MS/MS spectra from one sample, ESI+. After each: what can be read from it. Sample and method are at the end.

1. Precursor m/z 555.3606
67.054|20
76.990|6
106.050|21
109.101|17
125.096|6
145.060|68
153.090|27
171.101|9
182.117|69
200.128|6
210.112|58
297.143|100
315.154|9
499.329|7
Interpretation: Ion C29H51N2O8+, likely [M+H]+ of C29H50N2O8; structure open. Estimated probability 0.85. Observed at 1379 s.
Peak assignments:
  m/z 315.154 C14H23N2O6+
  m/z 297.143 C14H21N2O5+
  m/z 210.112 C11H16NO3+
  m/z 200.128 C10H18NO3+
  m/z 182.117 C10H16NO2+
  m/z 171.101 C9H15O3+
  m/z 153.090 C9H13O2+
  m/z 145.060 C5H9N2O3+
  m/z 125.096 C8H13O+
  m/z 109.101 C8H13+
  m/z 106.050 C3H8NO3+
  m/z 67.054 C5H7+

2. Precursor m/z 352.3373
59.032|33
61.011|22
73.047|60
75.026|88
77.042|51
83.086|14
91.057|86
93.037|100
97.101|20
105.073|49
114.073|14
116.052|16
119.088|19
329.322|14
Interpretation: Small ions: 97.101 C7H13+, 83.086 C6H11+. Observed at 1379 s.

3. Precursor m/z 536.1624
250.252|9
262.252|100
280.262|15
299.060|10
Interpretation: Likely siloxane background ion. This scan alone may not settle the call. Estimated probability 0.93. Observed at 1379 s.

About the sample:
Species: Exiguobacterium oxidotolerans
MS platform: Q Exactive Plus
Preparation in this study: Bacterial metabolite extracts analysed on a Q Exactive Plus LC-MS/MS.
Setting: Wadden Sea isolate
Material: bacterial metabolite extract
Dataset: microbeMASST submission MPI Bremen
Repository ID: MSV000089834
